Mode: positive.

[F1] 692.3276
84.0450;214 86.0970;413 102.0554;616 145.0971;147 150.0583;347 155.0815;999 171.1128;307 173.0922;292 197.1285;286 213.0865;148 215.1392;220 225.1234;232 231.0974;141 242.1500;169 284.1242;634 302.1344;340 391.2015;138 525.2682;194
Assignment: Small ions: 173.0922 C7H13N2O3+, 171.1128 C8H15N2O2+, 155.0815 C7H11N2O2+, 145.0971 C6H13N2O2+, 102.0554 C4H8NO2+, 86.0970 C5H12N+, 84.0450 C4H6NO+. Commonly read as 86.0970 (leucine or isoleucine immonium), 84.0450 (glutamate or glutamine fragment), though other structures fit. Eluted at 239 s.

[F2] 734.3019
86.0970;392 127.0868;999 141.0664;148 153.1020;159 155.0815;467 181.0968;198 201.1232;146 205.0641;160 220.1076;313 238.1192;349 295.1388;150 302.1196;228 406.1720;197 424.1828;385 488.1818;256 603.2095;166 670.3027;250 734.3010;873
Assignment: Small ions: 155.0815 C7H11N2O2+, 141.0664 C6H9N2O2+, 127.0868 C6H11N2O+, 86.0970 C5H12N+. Commonly read as 86.0970 (leucine or isoleucine immonium), though other structures fit. Eluted at 189 s.

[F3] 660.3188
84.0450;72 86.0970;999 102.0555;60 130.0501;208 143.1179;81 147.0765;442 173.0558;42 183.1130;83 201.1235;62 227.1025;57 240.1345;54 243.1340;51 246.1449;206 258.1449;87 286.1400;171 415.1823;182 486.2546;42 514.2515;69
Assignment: Best ion formula, uncertain: C27H46N7O12+. Confidence 0.58. Eluted at 195 s.
Peak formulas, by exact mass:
- 514.2515 C22H36N5O9+
- 486.2546 C20H40NO12+
- 286.1400 C12H20N3O5+
- 258.1449 C11H20N3O4+
- 246.1449 C10H20N3O4+
- 243.1340 C11H19N2O4+
- 240.1345 C11H18N3O3+
- 227.1025 C10H15N2O4+
- 201.1235 C9H17N2O3+
- 183.1130 C9H15N2O2+
- 173.0558 C6H9N2O4+
- 147.0765 C5H11N2O3+
- 143.1179 C7H15N2O+
- 130.0501 C5H8NO3+
- 102.0555 C4H8NO2+
- 86.0970 C5H12N+
- 84.0450 C4H6NO+
Structure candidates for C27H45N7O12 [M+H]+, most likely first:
- 0.11 CC(C)CC(N)C(=O)NC(CC(=O)O)C(=O)NC(CC(C)C)C(=O)NCC(=O)NC(CC(=O)O)C(=O)NC(CCC(N)=O)C(=O)O (in silico)
- 0.89 none of these

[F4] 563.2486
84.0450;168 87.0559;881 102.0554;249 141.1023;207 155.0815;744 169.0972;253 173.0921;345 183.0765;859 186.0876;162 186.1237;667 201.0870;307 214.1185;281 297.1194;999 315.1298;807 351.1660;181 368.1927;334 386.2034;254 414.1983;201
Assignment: Small ions: 173.0921 C7H13N2O3+, 169.0972 C8H13N2O2+, 155.0815 C7H11N2O2+, 141.1023 C7H13N2O+, 102.0554 C4H8NO2+, 87.0559 C3H7N2O+, 84.0450 C4H6NO+. Commonly read as 84.0450 (glutamate or glutamine fragment), though other structures fit. Eluted at 171 s.

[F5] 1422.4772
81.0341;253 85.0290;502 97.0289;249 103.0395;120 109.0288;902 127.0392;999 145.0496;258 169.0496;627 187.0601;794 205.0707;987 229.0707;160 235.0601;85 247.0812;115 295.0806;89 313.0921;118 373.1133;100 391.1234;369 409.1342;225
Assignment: Small ions: 145.0496 C6H9O4+, 127.0392 C6H7O3+, 109.0288 C6H5O2+, 103.0395 C4H7O3+, 97.0289 C5H5O2+, 85.0290 C4H5O2+, 81.0341 C5H5O+. Eluted at 256 s.

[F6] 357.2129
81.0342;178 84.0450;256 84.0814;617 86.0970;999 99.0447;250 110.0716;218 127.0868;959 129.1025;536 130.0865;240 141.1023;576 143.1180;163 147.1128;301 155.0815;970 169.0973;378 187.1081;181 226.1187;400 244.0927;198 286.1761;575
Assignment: Candidate ion formulas, none certain: C16H29N4O5+ 0.80. If right, neutral C16H28N4O5, [M+H]+. Under C16H29N4O5+: assigned ions: 286.1761 C13H24N3O4+, 244.0927 C9H14N3O5+, 226.1187 C10H16N3O3+, 187.1081 C8H15N2O3+, 169.0973 C8H13N2O2+, 155.0815 C7H11N2O2+, 147.1128 C6H15N2O2+, 143.1180 C7H15N2O+, 141.1023 C7H13N2O+, 130.0865 C6H12NO2+, 129.1025 C6H13N2O+, 127.0868 C6H11N2O+, 110.0716 C5H8N3+, 99.0447 C5H7O2+, 86.0970 C5H12N+, 84.0814 C5H10N+, 84.0450 C4H6NO+, 81.0342 C5H5O+. Eluted at 190 s.

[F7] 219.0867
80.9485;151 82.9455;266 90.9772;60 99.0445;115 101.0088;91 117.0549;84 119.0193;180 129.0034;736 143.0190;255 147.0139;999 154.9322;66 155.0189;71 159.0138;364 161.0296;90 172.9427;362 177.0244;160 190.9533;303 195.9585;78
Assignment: Small ions: 117.0549 C5H9O3+, 99.0445 C5H7O2+. Eluted at 36 s.

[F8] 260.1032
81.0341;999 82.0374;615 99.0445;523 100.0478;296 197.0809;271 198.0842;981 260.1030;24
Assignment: Small ions: 99.0445 C5H7O2+, 81.0341 C5H5O+. Eluted at 165 s.

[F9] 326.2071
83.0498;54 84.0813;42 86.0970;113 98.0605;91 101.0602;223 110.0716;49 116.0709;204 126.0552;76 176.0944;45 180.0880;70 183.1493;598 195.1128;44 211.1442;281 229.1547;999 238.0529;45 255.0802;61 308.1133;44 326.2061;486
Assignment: Tentatively Pro-Pro-Ile, CCC(C)C(NC(=O)C1CCCN1C(=O)C1CCCN1)C(=O)O or a related isomer (C16H27N3O4, [M+H]+). Class: Polypeptides. Confidence 0.50. Eluted at 185 s.
Peak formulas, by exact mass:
- 326.2061 C16H28N3O4+ (precursor)
- 229.1547 C11H21N2O3+ (loss of C5H7NO)
- 211.1442 C11H19N2O2+
- 195.1128 C10H15N2O2+
- 183.1493 C10H19N2O+
- 126.0552 C6H8NO2+
- 116.0709 C5H10NO2+
- 110.0716 C5H8N3+
- 101.0602 C5H9O2+
- 98.0605 C5H8NO+
- 86.0970 C5H12N+
- 84.0813 C5H10N+
- 83.0498 C5H7O+
Structure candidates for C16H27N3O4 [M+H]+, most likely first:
- 0.34 Pro-Pro-Ile, CCC(C)C(NC(=O)C1CCCN1C(=O)C1CCCN1)C(=O)O
- 0.66 none of these

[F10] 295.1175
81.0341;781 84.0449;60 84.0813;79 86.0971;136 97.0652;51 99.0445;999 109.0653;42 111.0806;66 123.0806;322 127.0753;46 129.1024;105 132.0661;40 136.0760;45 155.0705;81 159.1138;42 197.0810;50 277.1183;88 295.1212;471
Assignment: Small ions: 155.0705 C8H11O3+, 129.1024 C6H13N2O+, 111.0806 C7H11O+, 99.0445 C5H7O2+, 97.0652 C6H9O+, 86.0971 C5H12N+, 84.0813 C5H10N+, 84.0449 C4H6NO+, 81.0341 C5H5O+. Eluted at 54 s.

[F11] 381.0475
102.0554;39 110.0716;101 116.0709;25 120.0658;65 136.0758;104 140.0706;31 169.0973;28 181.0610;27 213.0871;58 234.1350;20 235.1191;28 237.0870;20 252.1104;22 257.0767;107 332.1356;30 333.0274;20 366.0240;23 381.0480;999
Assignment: Small ions: 169.0973 C8H13N2O2+, 140.0706 C7H10NO2+, 136.0758 C8H10NO+, 120.0658 C4H10NO3+, 116.0709 C5H10NO2+, 110.0716 C5H8N3+, 102.0554 C4H8NO2+. Commonly read as 136.0758 (tyrosine immonium), 110.0716 (histidine immonium), though other structures fit. Candidate ion formulas, none certain: C12H14N4NaO7S+ 0.10. Eluted at 132 s.

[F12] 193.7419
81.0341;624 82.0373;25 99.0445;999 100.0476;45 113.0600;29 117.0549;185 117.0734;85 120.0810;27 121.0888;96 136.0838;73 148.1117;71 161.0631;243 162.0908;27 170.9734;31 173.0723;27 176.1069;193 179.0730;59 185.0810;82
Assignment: Unassigned. Eluted at 98 s.

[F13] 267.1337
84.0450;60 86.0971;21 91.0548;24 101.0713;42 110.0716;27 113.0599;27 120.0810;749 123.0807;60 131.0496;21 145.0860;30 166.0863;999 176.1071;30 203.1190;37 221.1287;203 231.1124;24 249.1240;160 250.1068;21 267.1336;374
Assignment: [M+H]+ of C13H18N2O4; probably H-Thr-Phe-OH, CC(O)C(N)C(=O)NC(Cc1ccccc1)C(=O)O or a near isomer. Class: Carboxylic acids and derivatives. Confidence 0.84. Eluted at 144 s.
Peak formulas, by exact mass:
- 267.1336 C13H19N2O4+ (precursor)
- 249.1240 C13H17N2O3+ (loss of H2O)
- 221.1287 C12H17N2O2+ (loss of CH2O2)
- 166.0863 C9H12NO2+
- 120.0810 C8H10N+
- 101.0713 C4H9N2O+
- 84.0450 C4H6NO+
Structure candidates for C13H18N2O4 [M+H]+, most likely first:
- 0.84 H-Thr-Phe-OH, CC(O)C(N)C(=O)NC(Cc1ccccc1)C(=O)O
- 0.16 none of these

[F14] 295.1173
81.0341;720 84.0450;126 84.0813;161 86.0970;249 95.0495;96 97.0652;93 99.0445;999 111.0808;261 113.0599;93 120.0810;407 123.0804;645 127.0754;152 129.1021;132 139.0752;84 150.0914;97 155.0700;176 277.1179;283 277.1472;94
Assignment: Small ions: 150.0914 C9H12NO+, 129.1021 C6H13N2O+, 127.0754 C7H11O2+, 120.0810 C8H10N+, 113.0599 C6H9O2+, 111.0808 C7H11O+, 99.0445 C5H7O2+, 97.0652 C6H9O+, 95.0495 C6H7O+, 86.0970 C5H12N+, 84.0813 C5H10N+, 84.0450 C4H6NO+, 81.0341 C5H5O+. Commonly read as 120.0810 (phenylalanine immonium), 86.0970 (leucine or isoleucine immonium), 84.0813 (lysine or pipecolate immonium), though other structures fit. Eluted at 102 s.

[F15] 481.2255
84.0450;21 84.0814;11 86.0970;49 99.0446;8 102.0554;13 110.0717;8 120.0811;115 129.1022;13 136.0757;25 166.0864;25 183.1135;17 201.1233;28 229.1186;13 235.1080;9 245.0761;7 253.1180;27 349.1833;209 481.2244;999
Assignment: Precursor loses C5H8O4 to 349.1833. Small ions: 136.0757 C8H10NO+, 129.1022 C6H13N2O+, 120.0811 C8H10N+, 102.0554 C4H8NO2+, 86.0970 C5H12N+, 84.0814 C5H10N+, 84.0450 C4H6NO+. Commonly read as 120.0811 (phenylalanine immonium), 86.0970 (leucine or isoleucine immonium), though other structures fit. Eluted at 199 s.

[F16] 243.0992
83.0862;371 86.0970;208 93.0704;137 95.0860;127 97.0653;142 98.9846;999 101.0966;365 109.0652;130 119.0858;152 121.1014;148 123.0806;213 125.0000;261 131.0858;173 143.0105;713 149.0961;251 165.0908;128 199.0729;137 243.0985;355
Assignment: Small ions: 149.0961 C10H13O+, 131.0858 C10H11+, 119.0858 C9H11+, 109.0652 C7H9O+, 101.0966 C6H13O+, 97.0653 C6H9O+, 95.0860 C7H11+, 93.0704 C7H9+, 86.0970 C5H12N+, 83.0862 C6H11+. Commonly read as 86.0970 (leucine or isoleucine immonium), though other structures fit. Eluted at 168 s.

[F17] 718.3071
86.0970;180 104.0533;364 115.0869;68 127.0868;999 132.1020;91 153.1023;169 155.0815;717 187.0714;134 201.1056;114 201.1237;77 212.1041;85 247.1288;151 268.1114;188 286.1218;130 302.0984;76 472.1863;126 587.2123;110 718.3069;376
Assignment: Small ions: 155.0815 C7H11N2O2+, 153.1023 C8H13N2O+, 132.1020 C6H14NO2+, 127.0868 C6H11N2O+, 115.0869 C5H11N2O+, 86.0970 C5H12N+. Commonly read as 86.0970 (leucine or isoleucine immonium), though other structures fit. Eluted at 246 s.

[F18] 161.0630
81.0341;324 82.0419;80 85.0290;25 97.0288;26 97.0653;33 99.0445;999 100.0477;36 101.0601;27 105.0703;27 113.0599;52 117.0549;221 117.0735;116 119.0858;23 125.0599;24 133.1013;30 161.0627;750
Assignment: Precursor loses CO2 to 117.0735. Candidate ion formulas, none certain: C7H13O2S+ 0.90. Under C7H13O2S+: fragment formulas: 117.0735 C6H13S+, 113.0599 C6H9O2+, 99.0445 C5H7O2+, 81.0341 C5H5O+. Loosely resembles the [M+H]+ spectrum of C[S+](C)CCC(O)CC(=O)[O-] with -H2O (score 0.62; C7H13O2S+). Eluted at 99 s.

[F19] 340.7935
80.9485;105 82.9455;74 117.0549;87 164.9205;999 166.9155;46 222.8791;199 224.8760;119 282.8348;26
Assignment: Reads as inorganic or metal-containing ion. Confidence 0.80. Eluted at 46 s.

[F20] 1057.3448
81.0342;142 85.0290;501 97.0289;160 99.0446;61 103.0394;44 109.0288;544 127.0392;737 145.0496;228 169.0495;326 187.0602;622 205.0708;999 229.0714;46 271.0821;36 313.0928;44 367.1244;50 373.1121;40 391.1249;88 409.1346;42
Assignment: Small ions: 145.0496 C6H9O4+, 127.0392 C6H7O3+, 109.0288 C6H5O2+, 99.0446 C5H7O2+, 97.0289 C5H5O2+, 85.0290 C4H5O2+. Eluted at 179 s.

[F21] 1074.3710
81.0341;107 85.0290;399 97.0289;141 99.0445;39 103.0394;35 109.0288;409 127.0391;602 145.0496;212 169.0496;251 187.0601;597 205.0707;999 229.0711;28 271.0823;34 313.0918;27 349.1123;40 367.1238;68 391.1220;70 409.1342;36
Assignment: Small ions: 145.0496 C6H9O4+, 127.0391 C6H7O3+, 109.0288 C6H5O2+, 97.0289 C5H5O2+, 85.0290 C4H5O2+, 81.0341 C5H5O+. Eluted at 172 s.

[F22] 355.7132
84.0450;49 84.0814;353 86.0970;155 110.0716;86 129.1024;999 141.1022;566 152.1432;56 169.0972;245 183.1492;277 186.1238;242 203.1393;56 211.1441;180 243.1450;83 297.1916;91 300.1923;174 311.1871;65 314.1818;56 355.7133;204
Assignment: Small ions: 141.1022 C7H13N2O+, 129.1024 C6H13N2O+, 110.0716 C5H8N3+, 86.0970 C5H12N+, 84.0814 C5H10N+. Commonly read as 86.0970 (leucine or isoleucine immonium), 84.0814 (lysine or pipecolate immonium), though other structures fit. Eluted at 136 s.

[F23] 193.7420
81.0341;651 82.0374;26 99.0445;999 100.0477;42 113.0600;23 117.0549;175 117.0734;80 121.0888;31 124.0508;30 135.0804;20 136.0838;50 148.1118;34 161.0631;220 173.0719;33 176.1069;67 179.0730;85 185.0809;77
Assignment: Unknown. Eluted at 66 s.

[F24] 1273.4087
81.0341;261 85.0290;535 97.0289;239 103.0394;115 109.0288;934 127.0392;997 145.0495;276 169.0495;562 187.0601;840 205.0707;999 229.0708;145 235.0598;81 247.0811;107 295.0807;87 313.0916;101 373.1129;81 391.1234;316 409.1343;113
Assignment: Small ions: 145.0495 C6H9O4+, 127.0392 C6H7O3+, 109.0288 C6H5O2+, 103.0394 C4H7O3+, 97.0289 C5H5O2+, 85.0290 C4H5O2+, 81.0341 C5H5O+. Eluted at 263 s.

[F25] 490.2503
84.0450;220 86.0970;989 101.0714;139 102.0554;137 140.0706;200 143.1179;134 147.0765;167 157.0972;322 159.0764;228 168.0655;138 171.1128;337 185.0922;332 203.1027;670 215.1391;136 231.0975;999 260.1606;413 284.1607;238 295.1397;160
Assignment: Best ion formula, uncertain: C20H36N5O9+. Confidence 0.79. Eluted at 161 s.
Peak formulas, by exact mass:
- 295.1397 C12H23O8+
- 284.1607 C13H22N3O4+
- 260.1606 C11H22N3O4+
- 231.0975 C9H15N2O5+
- 215.1391 C10H19N2O3+
- 203.1027 C8H15N2O4+
- 185.0922 C8H13N2O3+
- 171.1128 C8H15N2O2+
- 168.0655 C8H10NO3+
- 159.0764 C6H11N2O3+
- 157.0972 C7H13N2O2+
- 147.0765 C5H11N2O3+
- 143.1179 C7H15N2O+
- 140.0706 C7H10NO2+
- 102.0554 C4H8NO2+
- 101.0714 C4H9N2O+
- 86.0970 C5H12N+
- 84.0450 C4H6NO+

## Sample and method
Source given for the study: environmental samples
Instrument: Q Exactive
Method: positive mode
Extract: PPL solid-phase extraction
Material: seawater dissolved organic matter
Data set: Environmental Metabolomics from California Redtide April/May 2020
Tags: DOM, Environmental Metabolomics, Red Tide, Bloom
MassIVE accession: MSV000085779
